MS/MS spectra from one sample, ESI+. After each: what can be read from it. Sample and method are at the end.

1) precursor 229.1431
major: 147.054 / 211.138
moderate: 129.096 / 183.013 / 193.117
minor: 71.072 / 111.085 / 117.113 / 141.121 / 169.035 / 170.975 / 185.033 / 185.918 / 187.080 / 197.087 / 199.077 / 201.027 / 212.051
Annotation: Ion formula probably C12H21O4+. A better scan would help confirm this. Much of the strong signal is not assigned to this ion. Eluted at 1.5 min.

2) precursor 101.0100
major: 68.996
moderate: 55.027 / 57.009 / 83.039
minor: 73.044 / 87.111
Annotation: Likely inorganic or metal-containing ion. A better scan would help confirm this. Confidence 0.78. Eluted at 1.5 min.

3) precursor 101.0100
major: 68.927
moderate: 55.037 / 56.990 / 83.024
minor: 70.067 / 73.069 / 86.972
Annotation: Likely inorganic or metal-containing ion. A better scan would help confirm this. Confidence 0.78. Eluted at 1.5 min.

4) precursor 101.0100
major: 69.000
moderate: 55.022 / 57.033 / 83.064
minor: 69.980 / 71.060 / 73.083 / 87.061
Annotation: Likely inorganic or metal-containing ion. A better scan would help confirm this. Confidence 0.78. Eluted at 1.6 min.

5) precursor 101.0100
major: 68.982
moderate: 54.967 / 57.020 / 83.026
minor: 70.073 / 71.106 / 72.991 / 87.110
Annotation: Likely inorganic or metal-containing ion. A better scan would help confirm this. Confidence 0.78. Eluted at 1.6 min.

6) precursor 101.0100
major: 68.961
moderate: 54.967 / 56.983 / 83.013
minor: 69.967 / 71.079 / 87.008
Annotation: Likely inorganic or metal-containing ion. Confidence 0.80. Eluted at 1.6 min.

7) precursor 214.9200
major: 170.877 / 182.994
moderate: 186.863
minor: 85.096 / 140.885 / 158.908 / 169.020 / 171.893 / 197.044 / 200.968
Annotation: Likely inorganic or metal-containing ion. Confidence 0.65. Eluted at 1.6 min.

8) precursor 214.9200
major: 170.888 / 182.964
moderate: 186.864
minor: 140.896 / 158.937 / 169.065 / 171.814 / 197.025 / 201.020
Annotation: Likely inorganic or metal-containing ion. A better scan would help confirm this. Confidence 0.78. Eluted at 1.6 min.

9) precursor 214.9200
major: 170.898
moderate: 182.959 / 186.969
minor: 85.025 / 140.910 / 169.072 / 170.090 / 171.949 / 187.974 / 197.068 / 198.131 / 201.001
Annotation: Likely inorganic or metal-containing ion. A better scan would help confirm this. Confidence 0.78. Eluted at 1.6 min.

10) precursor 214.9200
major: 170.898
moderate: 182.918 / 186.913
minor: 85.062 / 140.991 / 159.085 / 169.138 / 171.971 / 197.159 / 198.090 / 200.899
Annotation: Likely inorganic or metal-containing ion. A better scan would help confirm this. Confidence 0.78. Eluted at 1.7 min.

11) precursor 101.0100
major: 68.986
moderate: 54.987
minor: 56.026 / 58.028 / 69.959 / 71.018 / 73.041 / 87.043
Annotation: Likely inorganic or metal-containing ion. A better scan would help confirm this. Confidence 0.78. Eluted at 1.7 min.

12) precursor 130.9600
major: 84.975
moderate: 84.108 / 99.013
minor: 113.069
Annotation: Likely inorganic or metal-containing ion. A better scan would help confirm this. Confidence 0.78. Eluted at 1.7 min.

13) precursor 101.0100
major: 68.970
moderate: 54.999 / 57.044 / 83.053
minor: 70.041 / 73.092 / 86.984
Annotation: Likely inorganic or metal-containing ion. A better scan would help confirm this. Confidence 0.78. Eluted at 1.7 min.

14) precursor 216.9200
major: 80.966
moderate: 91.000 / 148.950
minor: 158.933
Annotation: Likely inorganic or metal-containing ion. Confidence 0.80. Eluted at 1.8 min.

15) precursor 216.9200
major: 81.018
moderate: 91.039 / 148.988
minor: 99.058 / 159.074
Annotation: Likely inorganic or metal-containing ion. A better scan would help confirm this. Confidence 0.78. Eluted at 1.8 min.

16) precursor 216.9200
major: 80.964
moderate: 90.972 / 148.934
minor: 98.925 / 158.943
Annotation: Likely inorganic or metal-containing ion. Confidence 0.65. Eluted at 1.8 min.

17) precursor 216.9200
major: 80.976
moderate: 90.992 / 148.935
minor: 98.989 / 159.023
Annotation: Likely inorganic or metal-containing ion. A better scan would help confirm this. Confidence 0.78. Eluted at 1.8 min.

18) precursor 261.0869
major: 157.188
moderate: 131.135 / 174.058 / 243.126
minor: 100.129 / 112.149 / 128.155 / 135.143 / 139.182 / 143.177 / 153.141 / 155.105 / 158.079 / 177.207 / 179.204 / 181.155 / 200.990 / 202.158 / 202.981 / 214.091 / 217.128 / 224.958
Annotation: The ion is C8H18N2NaO4S+. A better scan would help confirm this. Much of the strong signal is not assigned to this ion. Eluted at 1.8 min.

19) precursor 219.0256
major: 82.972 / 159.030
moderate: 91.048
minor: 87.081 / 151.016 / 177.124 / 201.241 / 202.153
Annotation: Likely inorganic or metal-containing ion. A better scan would help confirm this. Confidence 0.78. Eluted at 1.8 min.

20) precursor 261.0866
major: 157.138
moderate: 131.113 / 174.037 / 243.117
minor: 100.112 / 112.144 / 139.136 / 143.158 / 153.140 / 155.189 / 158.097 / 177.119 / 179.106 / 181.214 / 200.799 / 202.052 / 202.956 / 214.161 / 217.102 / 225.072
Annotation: The ion is C8H18N2NaO4S+. A better scan would help confirm this. Much of the strong signal is not assigned to this ion. Eluted at 1.8 min.

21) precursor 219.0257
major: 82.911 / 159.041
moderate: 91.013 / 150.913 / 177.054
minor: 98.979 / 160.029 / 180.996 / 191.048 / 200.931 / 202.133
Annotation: Likely inorganic or metal-containing ion. A better scan would help confirm this. Confidence 0.78. Eluted at 1.9 min.

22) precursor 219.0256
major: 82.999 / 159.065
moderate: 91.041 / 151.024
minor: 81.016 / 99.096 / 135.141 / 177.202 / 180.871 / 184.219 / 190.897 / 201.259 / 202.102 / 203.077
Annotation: Likely inorganic or metal-containing ion. A better scan would help confirm this. Confidence 0.78. Eluted at 1.9 min.

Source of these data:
MS platform: LTQ Orbitrap Velos (Thermo Scientific)
Preparation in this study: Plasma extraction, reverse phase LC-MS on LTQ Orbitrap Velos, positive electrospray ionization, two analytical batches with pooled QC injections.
Run type: pooled QC
Data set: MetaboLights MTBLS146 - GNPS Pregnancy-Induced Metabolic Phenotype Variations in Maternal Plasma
Keywords: Homo sapiens
Accession: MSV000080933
